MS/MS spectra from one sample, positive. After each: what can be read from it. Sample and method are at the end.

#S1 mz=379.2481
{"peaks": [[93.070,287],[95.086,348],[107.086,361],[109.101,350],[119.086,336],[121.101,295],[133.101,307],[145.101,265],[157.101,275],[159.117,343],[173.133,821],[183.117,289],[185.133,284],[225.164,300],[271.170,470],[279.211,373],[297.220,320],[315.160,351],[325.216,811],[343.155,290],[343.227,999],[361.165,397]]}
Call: Likely formula C22H34O5 ([M+H]+, ion C22H35O5+). Estimated probability 0.83. Retention 6.3 min.
Assigned peaks: 343.227: C22H31O3+ loss of 2 H2O; 325.216: C22H29O2+ loss of 3 H2O; 279.211: C21H27+; 185.133: C14H17+; 183.117: C14H15+; 173.133: C13H17+; 159.117: C12H15+; 157.101: C12H13+; 145.101: C11H13+; 133.101: C10H13+; 119.086: C9H11+; 109.101: C8H13+; 107.086: C8H11+; 95.086: C7H11+; 93.070: C7H9+

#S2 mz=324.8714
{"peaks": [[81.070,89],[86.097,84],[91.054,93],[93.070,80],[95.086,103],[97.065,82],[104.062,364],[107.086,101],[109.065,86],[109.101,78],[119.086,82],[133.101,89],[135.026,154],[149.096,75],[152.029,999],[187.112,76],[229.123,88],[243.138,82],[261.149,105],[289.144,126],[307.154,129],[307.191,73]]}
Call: By mass alone: 119.086 C9H11+, 109.101 C8H13+, 109.065 C7H9O+, 107.086 C8H11+, 97.065 C6H9O+, 95.086 C7H11+, 93.070 C7H9+, 91.054 C7H7+, 86.097 C5H12N+, 81.070 C6H9+. Retention 6.7 min.

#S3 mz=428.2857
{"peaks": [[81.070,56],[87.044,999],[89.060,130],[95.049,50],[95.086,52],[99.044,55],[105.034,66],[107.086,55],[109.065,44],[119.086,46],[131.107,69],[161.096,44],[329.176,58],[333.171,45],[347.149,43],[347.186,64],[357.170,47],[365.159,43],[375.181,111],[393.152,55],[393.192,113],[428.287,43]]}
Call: By mass alone: 131.107 C7H15O2+, 107.086 C8H11+, 99.044 C5H7O2+, 95.086 C7H11+, 95.049 C6H7O+, 89.060 C4H9O2+, 87.044 C4H7O2+, 81.070 C6H9+. Tentative formulas, best first: C19H42NO9+, score 0.12. Retention 6.8 min.

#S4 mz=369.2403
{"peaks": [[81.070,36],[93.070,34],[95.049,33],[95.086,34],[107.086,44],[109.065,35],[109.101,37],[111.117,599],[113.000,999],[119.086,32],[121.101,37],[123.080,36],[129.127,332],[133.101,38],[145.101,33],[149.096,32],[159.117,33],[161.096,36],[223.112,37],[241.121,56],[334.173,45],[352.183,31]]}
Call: By mass alone: 129.127 C8H17O+, 111.117 C8H15+. Tentative formulas, best first: C22H34NaO3+, score 0.35; C17H38O6P+, score 0.23. Retention 6.9 min.

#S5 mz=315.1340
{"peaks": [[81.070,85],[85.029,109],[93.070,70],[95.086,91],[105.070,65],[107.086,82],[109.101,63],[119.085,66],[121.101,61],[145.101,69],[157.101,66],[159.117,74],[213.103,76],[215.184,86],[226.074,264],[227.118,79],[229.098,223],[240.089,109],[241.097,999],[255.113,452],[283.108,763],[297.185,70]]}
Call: Likely formula C17H18N2O4 ([M+H]+, ion C17H19N2O4+). Estimated probability 0.77. Retention 7.0 min.
Assigned peaks: 283.108: C16H15N2O3+ loss of CH4O; 255.113: C15H15N2O2+ loss of C2H4O2; 241.097: C14H13N2O2+ loss of C3H6O2; 240.089: C14H12N2O2+•; 229.098: C13H13N2O2+ loss of C4H6O2; 227.118: C14H15N2O+ loss of C3H4O3; 226.074: C13H10N2O2+•; 213.103: C13H13N2O+; 159.117: C12H15+; 157.101: C12H13+; 145.101: C11H13+; 119.085: C9H11+; 109.101: C8H13+; 107.086: C8H11+; 105.070: C8H9+; 95.086: C7H11+; 93.070: C7H9+; 85.029: C4H5O2+; 81.070: C6H9+
Candidates for C17H18N2O4 [M+H]+, with the chance of each: DMCM, CCc1c(C(=O)OC)ncc2[nH]c3cc(OC)c(OC)cc3c12, p=30%; COC(=O)C=C1c2[nH]c3cc(OC)ccc3c2CCN1C(C)=O, p=24%; COC(=O)CCc1ncc(OC)c2c1[nH]c1c(OC)cccc12 (in silico), p=4%; none of these, p=42%

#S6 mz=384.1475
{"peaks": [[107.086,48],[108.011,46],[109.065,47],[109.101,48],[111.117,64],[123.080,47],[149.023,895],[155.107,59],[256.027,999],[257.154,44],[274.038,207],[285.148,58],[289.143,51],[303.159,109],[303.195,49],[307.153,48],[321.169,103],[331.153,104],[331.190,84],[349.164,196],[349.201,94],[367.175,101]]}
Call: By mass alone: 155.107 C9H15O2+, 111.117 C8H15+. Tentative formulas, best first: C18H26NO6S+, score 0.41. Retention 7.0 min.

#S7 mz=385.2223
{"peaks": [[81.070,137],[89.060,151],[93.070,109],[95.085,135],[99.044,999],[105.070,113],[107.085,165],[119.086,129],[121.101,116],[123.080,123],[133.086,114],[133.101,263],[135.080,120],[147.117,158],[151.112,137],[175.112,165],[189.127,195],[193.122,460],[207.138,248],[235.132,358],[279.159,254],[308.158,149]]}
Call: Best ion formula, uncertain: C20H33O7+. Estimated probability 0.82. Retention 7.5 min.
Assigned peaks: 279.159: C16H23O4+; 235.132: C14H19O3+; 207.138: C13H19O2+; 193.122: C12H17O2+; 189.127: C13H17O+; 175.112: C12H15O+; 151.112: C10H15O+; 147.117: C11H15+; 135.080: C9H11O+; 133.101: C10H13+; 133.086: C6H13O3+; 123.080: C8H11O+; 119.086: C9H11+; 107.085: C8H11+; 105.070: C8H9+; 99.044: C5H7O2+; 95.085: C7H11+; 93.070: C7H9+; 89.060: C4H9O2+; 81.070: C6H9+

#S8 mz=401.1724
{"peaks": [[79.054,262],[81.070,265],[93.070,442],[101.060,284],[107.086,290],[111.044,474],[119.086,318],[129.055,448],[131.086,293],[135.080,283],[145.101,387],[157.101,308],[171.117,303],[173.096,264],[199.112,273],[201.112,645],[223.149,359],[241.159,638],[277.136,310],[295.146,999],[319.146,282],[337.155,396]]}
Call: Best ion formula, uncertain: C21H30KO5+. Estimated probability 0.66. Retention 7.6 min.
Assigned peaks: 319.146: C20H24KO+ loss of CH6O4; 295.146: C18H24KO+; 277.136: C18H22K+; 241.159: C17H21O+; 223.149: C17H19+; 201.112: C10H17O4+; 199.112: C14H15O+; 173.096: C12H13O+; 171.117: C13H15+; 157.101: C12H13+; 145.101: C11H13+; 135.080: C9H11O+; 131.086: C10H11+; 129.055: C6H9O3+; 119.086: C9H11+; 111.044: C6H7O2+; 107.086: C8H11+; 101.060: C5H9O2+; 93.070: C7H9+; 81.070: C6H9+; 79.054: C6H7+

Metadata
Source given for the study: environmental samples
Mass spectrometer: Q Exactive
Study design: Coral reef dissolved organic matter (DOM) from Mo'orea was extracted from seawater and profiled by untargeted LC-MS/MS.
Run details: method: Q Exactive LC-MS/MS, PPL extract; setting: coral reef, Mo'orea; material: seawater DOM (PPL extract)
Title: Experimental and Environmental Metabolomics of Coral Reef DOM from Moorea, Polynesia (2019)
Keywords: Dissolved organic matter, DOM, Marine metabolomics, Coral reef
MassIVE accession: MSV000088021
